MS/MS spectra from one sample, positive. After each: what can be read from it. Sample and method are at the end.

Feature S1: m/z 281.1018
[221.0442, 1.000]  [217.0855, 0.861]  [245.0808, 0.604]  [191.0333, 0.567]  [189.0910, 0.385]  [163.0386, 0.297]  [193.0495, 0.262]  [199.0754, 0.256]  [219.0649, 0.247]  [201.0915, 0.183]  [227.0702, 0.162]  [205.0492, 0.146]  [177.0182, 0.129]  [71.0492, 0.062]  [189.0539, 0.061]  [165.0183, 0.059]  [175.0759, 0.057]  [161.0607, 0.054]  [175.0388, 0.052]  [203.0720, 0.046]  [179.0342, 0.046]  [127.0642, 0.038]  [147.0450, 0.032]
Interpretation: Tentatively CC(O)CC(O)Cc1cc2cc(O)cc(O)c2c(=O)o1 (C14H16O6, [M+H]+). Likely class: Isocoumarins and derivatives. (p = 0.60).
Structure candidates for C14H16O6 [M+H]+, most likely first: CC(O)CC(O)Cc1cc2cc(O)cc(O)c2c(=O)o1 60%; other 40%
Peaks: 71.0492: C4H7O+; 163.0386: C9H7O3+; 165.0183: C8H5O4+; 175.0388: C10H7O3+; 175.0759: C11H11O2+; 177.0182: C9H5O4+; 179.0342: C9H7O4+; 189.0539: C11H9O3+; 189.0910: C12H13O2+; 191.0333: C10H7O4+; 193.0495: C10H9O4+; 199.0754: C13H11O2+; 201.0915: C13H13O2+; 205.0492: C11H9O4+; 217.0855: C13H13O3+; 219.0649: C12H11O4+; 221.0442: C11H9O5+; 227.0702: C14H11O3+; 245.0808: C14H13O4+

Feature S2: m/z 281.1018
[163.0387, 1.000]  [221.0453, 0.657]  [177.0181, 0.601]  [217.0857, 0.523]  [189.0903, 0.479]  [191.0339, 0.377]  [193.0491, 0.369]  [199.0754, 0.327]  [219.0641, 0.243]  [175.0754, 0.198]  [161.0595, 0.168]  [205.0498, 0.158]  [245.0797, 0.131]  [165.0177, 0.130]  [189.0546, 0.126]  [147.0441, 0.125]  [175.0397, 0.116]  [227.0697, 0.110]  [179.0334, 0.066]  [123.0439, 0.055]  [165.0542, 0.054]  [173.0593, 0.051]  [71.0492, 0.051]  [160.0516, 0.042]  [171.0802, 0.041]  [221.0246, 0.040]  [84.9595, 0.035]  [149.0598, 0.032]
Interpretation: Tentatively CC(O)CC(O)Cc1cc2cc(O)cc(O)c2c(=O)o1 (C14H16O6, [M+H]+). Likely class: Isocoumarins and derivatives. (p = 0.59).
Structure candidates for C14H16O6 [M+H]+, most likely first: CC(O)CC(O)Cc1cc2cc(O)cc(O)c2c(=O)o1 59%; other 41%
Peaks: 71.0492: C4H7O+; 123.0439: C7H7O2+; 147.0441: C9H7O2+; 161.0595: C10H9O2+; 163.0387: C9H7O3+; 165.0177: C8H5O4+; 165.0542: C9H9O3+; 171.0802: C12H11O+; 173.0593: C11H9O2+; 175.0397: C10H7O3+; 175.0754: C11H11O2+; 177.0181: C9H5O4+; 179.0334: C9H7O4+; 189.0546: C11H9O3+; 189.0903: C12H13O2+; 191.0339: C10H7O4+; 193.0491: C10H9O4+; 199.0754: C13H11O2+; 205.0498: C11H9O4+; 217.0857: C13H13O3+; 221.0453: C11H9O5+; 227.0697: C14H11O3+

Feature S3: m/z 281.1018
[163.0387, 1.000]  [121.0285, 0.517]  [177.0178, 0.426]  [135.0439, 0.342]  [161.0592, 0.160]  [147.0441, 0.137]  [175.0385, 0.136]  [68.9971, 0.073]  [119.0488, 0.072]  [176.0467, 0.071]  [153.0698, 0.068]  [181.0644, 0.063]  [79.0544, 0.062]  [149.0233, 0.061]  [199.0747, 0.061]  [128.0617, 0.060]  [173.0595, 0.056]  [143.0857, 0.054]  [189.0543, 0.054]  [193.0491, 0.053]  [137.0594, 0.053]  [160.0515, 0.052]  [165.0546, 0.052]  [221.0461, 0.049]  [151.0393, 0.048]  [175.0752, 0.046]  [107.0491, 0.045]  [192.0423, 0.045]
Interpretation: [M+H]+ of C14H16O6; a weak lead is CC(O)CC(O)Cc1cc2cc(O)cc(O)c2c(=O)o1 or something close to it. Likely class: Isocoumarins and derivatives. (p = 0.51).
Structure candidates for C14H16O6 [M+H]+, most likely first: CC(O)CC(O)Cc1cc2cc(O)cc(O)c2c(=O)o1 21%; other 79%
Peaks: 68.9971: C3HO2+; 79.0544: C6H7+; 107.0491: C7H7O+; 119.0488: C8H7O+; 121.0285: C7H5O2+; 135.0439: C8H7O2+; 137.0594: C8H9O2+; 143.0857: C11H11+; 147.0441: C9H7O2+; 149.0233: C8H5O3+; 151.0393: C8H7O3+; 153.0698: C12H9+; 161.0592: C10H9O2+; 163.0387: C9H7O3+; 165.0546: C9H9O3+; 173.0595: C11H9O2+; 175.0385: C10H7O3+; 175.0752: C11H11O2+; 177.0178: C9H5O4+; 181.0644: C13H9O+; 189.0543: C11H9O3+; 193.0491: C10H9O4+; 199.0747: C13H11O2+

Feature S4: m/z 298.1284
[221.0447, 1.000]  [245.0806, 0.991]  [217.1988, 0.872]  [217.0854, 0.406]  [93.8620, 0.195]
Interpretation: Best ion formula, uncertain: C14H20NO6+. (p = 0.84).
Structure candidates for C14H16O6 [M+NH4]+, most likely first: CC(O)CC(O)Cc1cc2cc(O)cc(O)c2c(=O)o1 15%; other 85%
Peaks: 217.0854: C13H13O3+; 221.0447: C11H9O5+; 245.0806: C14H13O4+

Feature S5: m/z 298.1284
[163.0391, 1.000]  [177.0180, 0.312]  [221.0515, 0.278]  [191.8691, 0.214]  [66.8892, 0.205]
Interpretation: Composition C14H20NO6+; not identified further. A better scan would help confirm this. Much of the strong signal is not assigned to this ion.

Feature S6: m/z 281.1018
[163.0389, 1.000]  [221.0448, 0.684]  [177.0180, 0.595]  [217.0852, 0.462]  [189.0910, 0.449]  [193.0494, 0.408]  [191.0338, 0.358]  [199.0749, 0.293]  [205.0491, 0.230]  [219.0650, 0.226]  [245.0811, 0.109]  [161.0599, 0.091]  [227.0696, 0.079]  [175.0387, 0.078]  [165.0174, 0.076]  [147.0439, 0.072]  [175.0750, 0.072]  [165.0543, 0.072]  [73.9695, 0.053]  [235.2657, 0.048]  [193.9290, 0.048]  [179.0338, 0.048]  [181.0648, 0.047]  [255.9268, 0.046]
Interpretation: Tentatively CC(O)CC(O)Cc1cc2cc(O)cc(O)c2c(=O)o1 (C14H16O6, [M+H]+). Likely class: Isocoumarins and derivatives. (p = 0.59).
Structure candidates for C14H16O6 [M+H]+, most likely first: CC(O)CC(O)Cc1cc2cc(O)cc(O)c2c(=O)o1 59%; other 41%
Peaks: 147.0439: C9H7O2+; 161.0599: C10H9O2+; 163.0389: C9H7O3+; 165.0174: C8H5O4+; 165.0543: C9H9O3+; 175.0387: C10H7O3+; 175.0750: C11H11O2+; 177.0180: C9H5O4+; 179.0338: C9H7O4+; 181.0648: C13H9O+; 189.0910: C12H13O2+; 191.0338: C10H7O4+; 193.0494: C10H9O4+; 199.0749: C13H11O2+; 205.0491: C11H9O4+; 217.0852: C13H13O3+; 219.0650: C12H11O4+; 221.0448: C11H9O5+; 227.0696: C14H11O3+; 245.0811: C14H13O4+

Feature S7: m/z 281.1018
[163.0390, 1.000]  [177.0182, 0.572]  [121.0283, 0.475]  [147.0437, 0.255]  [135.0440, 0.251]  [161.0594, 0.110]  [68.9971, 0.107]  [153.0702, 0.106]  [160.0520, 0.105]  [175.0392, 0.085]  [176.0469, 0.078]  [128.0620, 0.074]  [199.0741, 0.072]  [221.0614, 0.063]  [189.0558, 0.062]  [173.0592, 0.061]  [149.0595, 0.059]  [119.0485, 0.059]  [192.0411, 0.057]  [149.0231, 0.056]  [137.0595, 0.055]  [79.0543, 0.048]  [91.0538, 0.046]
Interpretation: [M+H]+ of C14H16O6; a weak lead is CC(O)CC(O)Cc1cc2cc(O)cc(O)c2c(=O)o1 or something close to it. Likely class: Isocoumarins and derivatives. (p = 0.50).
Structure candidates for C14H16O6 [M+H]+, most likely first: CC(O)CC(O)Cc1cc2cc(O)cc(O)c2c(=O)o1 21%; other 79%
Peaks: 68.9971: C3HO2+; 79.0543: C6H7+; 91.0538: C7H7+; 119.0485: C8H7O+; 121.0283: C7H5O2+; 135.0440: C8H7O2+; 137.0595: C8H9O2+; 147.0437: C9H7O2+; 149.0231: C8H5O3+; 149.0595: C9H9O2+; 153.0702: C12H9+; 160.0520: C10H8O2+•; 161.0594: C10H9O2+; 163.0390: C9H7O3+; 173.0592: C11H9O2+; 175.0392: C10H7O3+; 177.0182: C9H5O4+

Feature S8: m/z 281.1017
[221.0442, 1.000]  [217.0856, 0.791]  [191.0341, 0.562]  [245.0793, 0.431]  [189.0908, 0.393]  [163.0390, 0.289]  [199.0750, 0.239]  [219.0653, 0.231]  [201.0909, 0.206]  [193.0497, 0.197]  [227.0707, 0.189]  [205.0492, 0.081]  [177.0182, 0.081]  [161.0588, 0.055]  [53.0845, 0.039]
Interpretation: Tentatively CC(O)CC(O)Cc1cc2cc(O)cc(O)c2c(=O)o1 (C14H16O6, [M+H]+). Likely class: Isocoumarins and derivatives. (p = 0.60).
Structure candidates for C14H16O6 [M+H]+, most likely first: CC(O)CC(O)Cc1cc2cc(O)cc(O)c2c(=O)o1 60%; other 40%
Peaks: 161.0588: C10H9O2+; 163.0390: C9H7O3+; 177.0182: C9H5O4+; 189.0908: C12H13O2+; 191.0341: C10H7O4+; 193.0497: C10H9O4+; 199.0750: C13H11O2+; 201.0909: C13H13O2+; 205.0492: C11H9O4+; 217.0856: C13H13O3+; 219.0653: C12H11O4+; 221.0442: C11H9O5+; 227.0707: C14H11O3+

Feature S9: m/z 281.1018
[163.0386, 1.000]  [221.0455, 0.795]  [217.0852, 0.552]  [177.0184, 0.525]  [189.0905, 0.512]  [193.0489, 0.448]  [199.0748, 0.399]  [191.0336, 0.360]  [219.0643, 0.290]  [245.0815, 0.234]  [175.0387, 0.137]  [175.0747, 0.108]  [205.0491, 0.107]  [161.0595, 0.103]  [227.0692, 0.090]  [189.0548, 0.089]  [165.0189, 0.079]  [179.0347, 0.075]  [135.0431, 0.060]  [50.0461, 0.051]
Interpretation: Tentatively CC(O)CC(O)Cc1cc2cc(O)cc(O)c2c(=O)o1 (C14H16O6, [M+H]+). Likely class: Isocoumarins and derivatives. (p = 0.60).
Structure candidates for C14H16O6 [M+H]+, most likely first: CC(O)CC(O)Cc1cc2cc(O)cc(O)c2c(=O)o1 60%; other 40%
Peaks: 135.0431: C8H7O2+; 161.0595: C10H9O2+; 163.0386: C9H7O3+; 165.0189: C8H5O4+; 175.0387: C10H7O3+; 175.0747: C11H11O2+; 177.0184: C9H5O4+; 179.0347: C9H7O4+; 189.0548: C11H9O3+; 189.0905: C12H13O2+; 191.0336: C10H7O4+; 193.0489: C10H9O4+; 199.0748: C13H11O2+; 205.0491: C11H9O4+; 217.0852: C13H13O3+; 219.0643: C12H11O4+; 245.0815: C14H13O4+

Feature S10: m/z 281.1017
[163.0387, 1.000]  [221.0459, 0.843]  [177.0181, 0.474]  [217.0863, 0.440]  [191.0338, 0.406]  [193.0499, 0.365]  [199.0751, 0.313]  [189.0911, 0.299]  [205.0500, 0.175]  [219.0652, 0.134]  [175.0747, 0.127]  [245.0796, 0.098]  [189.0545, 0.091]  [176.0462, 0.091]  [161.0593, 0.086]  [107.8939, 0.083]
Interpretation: Tentatively CC(O)CC(O)Cc1cc2cc(O)cc(O)c2c(=O)o1 (C14H16O6, [M+H]+). Likely class: Isocoumarins and derivatives. (p = 0.59).
Structure candidates for C14H16O6 [M+H]+, most likely first: CC(O)CC(O)Cc1cc2cc(O)cc(O)c2c(=O)o1 59%; other 41%
Peaks: 161.0593: C10H9O2+; 163.0387: C9H7O3+; 175.0747: C11H11O2+; 177.0181: C9H5O4+; 189.0545: C11H9O3+; 189.0911: C12H13O2+; 191.0338: C10H7O4+; 193.0499: C10H9O4+; 199.0751: C13H11O2+; 205.0500: C11H9O4+; 217.0863: C13H13O3+; 219.0652: C12H11O4+

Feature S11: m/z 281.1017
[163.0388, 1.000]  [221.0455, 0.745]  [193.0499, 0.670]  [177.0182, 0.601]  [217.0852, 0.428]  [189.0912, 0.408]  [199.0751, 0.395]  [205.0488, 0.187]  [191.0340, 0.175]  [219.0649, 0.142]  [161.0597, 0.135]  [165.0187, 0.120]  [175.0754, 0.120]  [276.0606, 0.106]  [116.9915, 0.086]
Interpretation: Tentatively CC(O)CC(O)Cc1cc2cc(O)cc(O)c2c(=O)o1 (C14H16O6, [M+H]+). Likely class: Isocoumarins and derivatives. (p = 0.58).
Structure candidates for C14H16O6 [M+H]+, most likely first: CC(O)CC(O)Cc1cc2cc(O)cc(O)c2c(=O)o1 58%; other 42%
Peaks: 161.0597: C10H9O2+; 163.0388: C9H7O3+; 165.0187: C8H5O4+; 175.0754: C11H11O2+; 177.0182: C9H5O4+; 189.0912: C12H13O2+; 191.0340: C10H7O4+; 193.0499: C10H9O4+; 199.0751: C13H11O2+; 205.0488: C11H9O4+; 217.0852: C13H13O3+; 219.0649: C12H11O4+

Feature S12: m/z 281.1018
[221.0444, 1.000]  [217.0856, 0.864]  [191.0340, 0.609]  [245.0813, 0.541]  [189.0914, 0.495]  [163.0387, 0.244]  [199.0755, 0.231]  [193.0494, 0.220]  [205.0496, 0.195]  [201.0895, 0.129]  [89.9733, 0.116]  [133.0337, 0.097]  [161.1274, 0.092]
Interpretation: Tentatively CC(O)CC(O)Cc1cc2cc(O)cc(O)c2c(=O)o1 (C14H16O6, [M+H]+). Likely class: Isocoumarins and derivatives. (p = 0.58).
Structure candidates for C14H16O6 [M+H]+, most likely first: CC(O)CC(O)Cc1cc2cc(O)cc(O)c2c(=O)o1 58%; other 42%
Peaks: 163.0387: C9H7O3+; 189.0914: C12H13O2+; 191.0340: C10H7O4+; 193.0494: C10H9O4+; 199.0755: C13H11O2+; 205.0496: C11H9O4+; 217.0856: C13H13O3+; 221.0444: C11H9O5+; 245.0813: C14H13O4+

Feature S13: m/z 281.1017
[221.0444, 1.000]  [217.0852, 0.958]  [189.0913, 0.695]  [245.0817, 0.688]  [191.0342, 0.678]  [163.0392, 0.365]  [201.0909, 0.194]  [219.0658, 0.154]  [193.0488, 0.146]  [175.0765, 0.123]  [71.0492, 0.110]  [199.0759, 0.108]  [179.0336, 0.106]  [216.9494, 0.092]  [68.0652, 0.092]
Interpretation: Tentatively CC(O)CC(O)Cc1cc2cc(O)cc(O)c2c(=O)o1 (C14H16O6, [M+H]+). Likely class: Isocoumarins and derivatives. (p = 0.59).
Structure candidates for C14H16O6 [M+H]+, most likely first: CC(O)CC(O)Cc1cc2cc(O)cc(O)c2c(=O)o1 59%; other 41%
Peaks: 71.0492: C4H7O+; 163.0392: C9H7O3+; 179.0336: C9H7O4+; 189.0913: C12H13O2+; 191.0342: C10H7O4+; 193.0488: C10H9O4+; 199.0759: C13H11O2+; 201.0909: C13H13O2+; 217.0852: C13H13O3+; 219.0658: C12H11O4+; 221.0444: C11H9O5+; 245.0817: C14H13O4+

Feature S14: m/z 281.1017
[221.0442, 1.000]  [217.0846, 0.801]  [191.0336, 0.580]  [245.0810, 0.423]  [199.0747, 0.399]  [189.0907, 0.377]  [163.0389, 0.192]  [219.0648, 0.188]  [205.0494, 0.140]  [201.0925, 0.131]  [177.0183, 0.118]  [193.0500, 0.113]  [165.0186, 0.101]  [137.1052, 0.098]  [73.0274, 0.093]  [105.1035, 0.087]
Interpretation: Tentatively CC(O)CC(O)Cc1cc2cc(O)cc(O)c2c(=O)o1 (C14H16O6, [M+H]+). Likely class: Isocoumarins and derivatives. (p = 0.59).
Structure candidates for C14H16O6 [M+H]+, most likely first: CC(O)CC(O)Cc1cc2cc(O)cc(O)c2c(=O)o1 59%; other 41%
Peaks: 163.0389: C9H7O3+; 165.0186: C8H5O4+; 177.0183: C9H5O4+; 189.0907: C12H13O2+; 191.0336: C10H7O4+; 193.0500: C10H9O4+; 199.0747: C13H11O2+; 205.0494: C11H9O4+; 219.0648: C12H11O4+; 221.0442: C11H9O5+; 245.0810: C14H13O4+

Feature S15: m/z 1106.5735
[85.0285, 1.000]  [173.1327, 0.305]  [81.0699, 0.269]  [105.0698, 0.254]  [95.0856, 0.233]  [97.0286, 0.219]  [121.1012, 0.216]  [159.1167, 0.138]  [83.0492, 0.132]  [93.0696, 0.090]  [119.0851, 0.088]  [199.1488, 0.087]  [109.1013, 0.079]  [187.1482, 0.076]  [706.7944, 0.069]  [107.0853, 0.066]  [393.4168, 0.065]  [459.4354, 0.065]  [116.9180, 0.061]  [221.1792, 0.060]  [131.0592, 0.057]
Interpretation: Best ion formula, uncertain: C53H88NO23+. (p = 0.88).
Structure candidates for C53H84O23 [M+NH4]+, most likely first: CC1OC(OC2C(OC3COC(OC4CCC5(C)C(CCC6(C)C5CC=C5C7CC8(C)CC(OC8=O)C7(CO)C(O)CC56C)C4(C)C)C(OC4OC(CO)C(O)C(O)C4O)C3O)OC(CO)C(O)C2O)C(O)C(O)C1O 4%; CC1(C)CCC2(C(=O)OC3OC(COC4OC(CO)C(O)C(O)C4O)C(O)C(O)C3O)CCC3(C)C(=CCC4C5(C)CCC(OC6OC(C(=O)O)C(OC7OCC(O)C(O)C7O)C(O)C6O)C(C)(C)C5CCC43C)C2C1 4%; Pseudo-ginsenoside-RI3, CC1(C)CCC2(C(=O)OC3OCC(O)C(O)C3O)CCC3(C)C(=CCC4C5(C)CCC(OC6OC(COC7OC(C(=O)O)C(O)C(O)C7OC7OC(CO)C(O)C(O)C7O)C(O)C(O)C6O)C(C)(C)C5CCC43C)C2C1 3%; other 89%
Peaks: 81.0699: C6H9+; 83.0492: C5H7O+; 85.0285: C4H5O2+; 93.0696: C7H9+; 95.0856: C7H11+; 97.0286: C5H5O2+; 105.0698: C8H9+; 107.0853: C8H11+; 109.1013: C8H13+; 119.0851: C9H11+; 121.1012: C9H13+; 159.1167: C12H15+; 173.1327: C13H17+; 187.1482: C14H19+; 199.1488: C15H19+

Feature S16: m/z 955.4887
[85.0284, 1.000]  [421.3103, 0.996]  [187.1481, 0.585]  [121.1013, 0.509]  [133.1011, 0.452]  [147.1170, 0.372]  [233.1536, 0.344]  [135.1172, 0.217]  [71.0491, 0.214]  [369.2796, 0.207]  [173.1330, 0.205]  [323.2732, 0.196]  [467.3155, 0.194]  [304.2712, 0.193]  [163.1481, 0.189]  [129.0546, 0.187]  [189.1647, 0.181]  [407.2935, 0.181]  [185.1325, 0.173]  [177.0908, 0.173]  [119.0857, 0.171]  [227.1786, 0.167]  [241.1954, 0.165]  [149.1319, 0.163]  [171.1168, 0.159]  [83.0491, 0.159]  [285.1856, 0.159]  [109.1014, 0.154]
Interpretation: Best ion formula, uncertain: C48H75O19+. Another ion of the same compound would help confirm this. (p = 0.89).
Peaks: 71.0491: C4H7O+; 83.0491: C5H7O+; 85.0284: C4H5O2+; 109.1014: C8H13+; 119.0857: C9H11+; 121.1013: C9H13+; 129.0546: C6H9O3+; 133.1011: C10H13+; 135.1172: C10H15+; 147.1170: C11H15+; 149.1319: C11H17+; 163.1481: C12H19+; 171.1168: C13H15+; 173.1330: C13H17+; 177.0908: C11H13O2+; 185.1325: C14H17+; 187.1481: C14H19+; 189.1647: C14H21+; 227.1786: C17H23+; 233.1536: C15H21O2+; 241.1954: C18H25+; 285.1856: C19H25O2+; 323.2732: C24H35+; 369.2796: C25H37O2+; 407.2935: C28H39O2+; 421.3103: C29H41O2+; 467.3155: C30H43O4+

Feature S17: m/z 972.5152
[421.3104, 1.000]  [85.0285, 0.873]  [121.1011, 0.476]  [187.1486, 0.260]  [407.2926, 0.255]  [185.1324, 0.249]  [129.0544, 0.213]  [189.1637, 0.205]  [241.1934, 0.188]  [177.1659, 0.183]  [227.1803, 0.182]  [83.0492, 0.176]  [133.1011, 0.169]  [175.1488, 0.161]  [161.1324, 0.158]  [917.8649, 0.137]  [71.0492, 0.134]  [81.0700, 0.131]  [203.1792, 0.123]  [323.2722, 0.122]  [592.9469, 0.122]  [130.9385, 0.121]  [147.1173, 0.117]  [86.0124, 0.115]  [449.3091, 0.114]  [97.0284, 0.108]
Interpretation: Best ion formula, uncertain: C48H78NO19+. (p = 0.59).
Structure candidates for C48H74O19 [M+NH4]+, most likely first: CC(=O)C12CCC(C)(C)CC1C1=CCC3C4(C)CCC(OC5OC(C(=O)O)C(O)C(OC6OCC(O)C(O)C6O)C5OC5OC(CO)C(O)C(O)C5O)C(C)(C=O)C4CCC3(C)C1(C)CC2O 7%; CC1OC(OC2C(O)C(C(=O)O)OC(OC3CCC4(C)C(CCC5(C)C4CC=C4C6CC(C)(C)CCC6(C(=O)O)CCC45C)C3(C)C=O)C2OC2OC(CO)C(O)C(O)C2O)C(O)C(O)C1O 5%; Chiisanoside, C=C(C)C1CCC2(C(=O)OC3OC(COC4OC(CO)C(OC5OC(C)C(O)C(O)C5O)C(O)C4O)C(O)C(O)C3O)CCC3(C)C(CC4OC(=O)CC(O)C5(C)C(C(=C)C)CCC3(C)C45)C12 4%; CC1OC(OC2C(OC3C(OC4CCC5(C)C(CCC6(C)C5CC=C5C7CC(C)(C(=O)O)CC(=O)C7(C)CCC56C)C4(C)C)OC(C(=O)O)C(O)C3O)OC(CO)C(O)C2O)C(O)C(O)C1O 3%; CC1(C)CCC2(C(=O)O)CCC3(C)C(=CCC4C5(C)CCC(OC6OC(C(=O)O)C(O)C(OC7OCC(O)C(O)C7CO)C6OC6OC(CO)C(O)C(O)C6O)C(C)(C=O)C5CCC43C)C2C1 3%; other 78%
Peaks: 71.0492: C4H7O+; 81.0700: C6H9+; 83.0492: C5H7O+; 85.0285: C4H5O2+; 97.0284: C5H5O2+; 121.1011: C9H13+; 129.0544: C6H9O3+; 133.1011: C10H13+; 147.1173: C11H15+; 161.1324: C12H17+; 175.1488: C13H19+; 185.1324: C14H17+; 187.1486: C14H19+; 189.1637: C14H21+; 203.1792: C15H23+; 227.1803: C17H23+; 421.3104: C29H41O2+

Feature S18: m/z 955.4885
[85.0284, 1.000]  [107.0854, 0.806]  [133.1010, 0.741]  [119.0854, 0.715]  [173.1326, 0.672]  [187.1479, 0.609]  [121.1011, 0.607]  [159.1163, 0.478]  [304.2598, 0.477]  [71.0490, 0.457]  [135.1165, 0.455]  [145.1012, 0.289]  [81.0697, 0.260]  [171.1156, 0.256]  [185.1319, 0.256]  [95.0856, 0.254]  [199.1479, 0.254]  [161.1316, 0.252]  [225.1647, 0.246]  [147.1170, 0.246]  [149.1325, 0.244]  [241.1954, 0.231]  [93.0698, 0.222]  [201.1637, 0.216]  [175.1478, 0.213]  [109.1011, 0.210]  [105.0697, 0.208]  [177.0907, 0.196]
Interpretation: Best ion formula, uncertain: C48H75O19+. (p = 0.59).
Peaks: 71.0490: C4H7O+; 81.0697: C6H9+; 85.0284: C4H5O2+; 93.0698: C7H9+; 95.0856: C7H11+; 105.0697: C8H9+; 107.0854: C8H11+; 109.1011: C8H13+; 119.0854: C9H11+; 121.1011: C9H13+; 133.1010: C10H13+; 135.1165: C10H15+; 145.1012: C11H13+; 147.1170: C11H15+; 149.1325: C11H17+; 159.1163: C12H15+; 161.1316: C12H17+; 173.1326: C13H17+; 175.1478: C13H19+; 177.0907: C11H13O2+; 185.1319: C14H17+; 187.1479: C14H19+; 199.1479: C15H19+; 201.1637: C15H21+; 225.1647: C17H21+; 241.1954: C18H25+

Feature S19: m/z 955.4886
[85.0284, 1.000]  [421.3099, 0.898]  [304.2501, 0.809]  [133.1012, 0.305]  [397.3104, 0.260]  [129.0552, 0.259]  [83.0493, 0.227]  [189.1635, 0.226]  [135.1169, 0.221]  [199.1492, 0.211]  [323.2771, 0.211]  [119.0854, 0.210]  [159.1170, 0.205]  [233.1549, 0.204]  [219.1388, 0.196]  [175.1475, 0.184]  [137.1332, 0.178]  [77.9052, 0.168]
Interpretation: Best ion formula, uncertain: C48H75O19+. Another ion of the same compound would help confirm this. (p = 0.89).
Peaks: 83.0493: C5H7O+; 85.0284: C4H5O2+; 119.0854: C9H11+; 129.0552: C6H9O3+; 133.1012: C10H13+; 135.1169: C10H15+; 137.1332: C10H17+; 159.1170: C12H15+; 175.1475: C13H19+; 189.1635: C14H21+; 219.1388: C14H19O2+; 397.3104: C27H41O2+; 421.3099: C29H41O2+
